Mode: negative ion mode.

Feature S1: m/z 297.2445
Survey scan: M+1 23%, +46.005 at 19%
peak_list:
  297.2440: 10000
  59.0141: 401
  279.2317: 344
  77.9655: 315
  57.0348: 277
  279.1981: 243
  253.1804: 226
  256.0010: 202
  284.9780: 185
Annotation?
Ion formula probably C18H33O3-. Eluted at 1.1 min. Energy setting: 28.

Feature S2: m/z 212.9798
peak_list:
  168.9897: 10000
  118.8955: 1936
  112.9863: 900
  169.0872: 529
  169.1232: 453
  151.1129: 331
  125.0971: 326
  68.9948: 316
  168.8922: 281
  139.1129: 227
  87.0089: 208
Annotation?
Likely PFBA, O=C(O)C(F)(F)C(F)(F)C(F)(F)F (C4HF7O2, [M-H]-). Class: Alkyl halides. The spectrum may be mixed. Eluted at 1.1 min. Energy setting: 28.
Assigned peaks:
  m/z 112.9863 C2F3O2- (C2F4 lost)
  m/z 168.9897 C3F7- (CO2 lost)
Possible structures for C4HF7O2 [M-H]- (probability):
  0.81 PFBA, O=C(O)C(F)(F)C(F)(F)C(F)(F)F
  0.08 2,3,3,3-tetrafluoro-2-(trifluoromethyl)propanoic acid, O=C(O)C(F)(C(F)(F)F)C(F)(F)F
  0.11 none of these

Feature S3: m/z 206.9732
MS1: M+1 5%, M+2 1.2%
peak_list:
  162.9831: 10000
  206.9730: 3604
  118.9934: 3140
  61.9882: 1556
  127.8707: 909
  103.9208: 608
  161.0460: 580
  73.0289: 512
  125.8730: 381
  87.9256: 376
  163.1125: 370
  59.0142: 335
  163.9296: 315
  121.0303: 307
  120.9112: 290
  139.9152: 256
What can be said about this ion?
Reads as inorganic or metal-containing ion. Eluted at 1.1 min. Energy setting: 28.

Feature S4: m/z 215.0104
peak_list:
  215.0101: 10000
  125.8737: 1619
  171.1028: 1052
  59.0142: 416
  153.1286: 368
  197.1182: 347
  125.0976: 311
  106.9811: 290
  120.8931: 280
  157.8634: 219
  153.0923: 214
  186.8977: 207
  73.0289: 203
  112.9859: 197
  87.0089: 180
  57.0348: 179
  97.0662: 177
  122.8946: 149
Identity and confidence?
Ion formula probably C10H3N2O4-. This spectrum alone may not be enough to confirm it. The spectrum may be mixed. Eluted at 1.1 min. Energy setting: 28.

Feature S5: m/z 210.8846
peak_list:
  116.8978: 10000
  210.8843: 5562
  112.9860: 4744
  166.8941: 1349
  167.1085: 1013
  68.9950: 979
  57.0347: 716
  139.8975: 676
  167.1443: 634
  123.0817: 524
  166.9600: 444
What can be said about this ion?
Reads as inorganic or metal-containing ion. The spectrum may be mixed. Eluted at 1.1 min. Energy setting: 28.

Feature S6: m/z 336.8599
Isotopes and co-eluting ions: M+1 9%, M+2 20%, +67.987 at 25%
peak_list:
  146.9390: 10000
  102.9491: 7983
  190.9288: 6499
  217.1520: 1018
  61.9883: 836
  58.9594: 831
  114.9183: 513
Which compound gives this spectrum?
Reads as inorganic or metal-containing ion. Eluted at 1.1 min. Energy setting: 28.

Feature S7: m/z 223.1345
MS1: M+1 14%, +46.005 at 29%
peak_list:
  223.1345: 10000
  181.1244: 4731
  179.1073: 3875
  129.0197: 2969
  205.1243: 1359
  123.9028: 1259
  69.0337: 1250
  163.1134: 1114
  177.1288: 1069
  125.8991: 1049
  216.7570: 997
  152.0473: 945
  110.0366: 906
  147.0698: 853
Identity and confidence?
Composition C13H19O3-; not identified further. A better scan would help confirm this. Eluted at 1.1 min. Energy setting: 28.
Assigned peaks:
  m/z 69.0337 C4H5O-
  m/z 110.0366 C6H6O2-•
  m/z 152.0473 C8H8O3-•
  m/z 163.1134 C11H15O- (C2H4O2 lost)
  m/z 177.1288 C12H17O- (CH2O2 lost)
  m/z 179.1073 C11H15O2- (C2H4O lost)
  m/z 181.1244 C11H17O2- (C2H2O lost)
  m/z 205.1243 C13H17O2- (H2O lost)
  m/z 223.1345 precursor

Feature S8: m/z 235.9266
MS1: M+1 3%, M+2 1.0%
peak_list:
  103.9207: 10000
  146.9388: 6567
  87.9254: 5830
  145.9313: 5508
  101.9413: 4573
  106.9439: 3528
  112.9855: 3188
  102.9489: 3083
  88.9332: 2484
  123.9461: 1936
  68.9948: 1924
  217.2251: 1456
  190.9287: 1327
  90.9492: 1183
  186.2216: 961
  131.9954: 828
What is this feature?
Reads as inorganic or metal-containing ion. Eluted at 1.1 min. Energy setting: 28.

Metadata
Species: Mus musculus
Acquired on: Thermo Q Exactive HF hybrid Orbitrap
Study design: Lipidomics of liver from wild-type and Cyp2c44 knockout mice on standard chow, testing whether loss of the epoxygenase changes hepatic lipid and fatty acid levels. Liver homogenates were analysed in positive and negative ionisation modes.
Material: liver
Medium: standard chow diet
Project: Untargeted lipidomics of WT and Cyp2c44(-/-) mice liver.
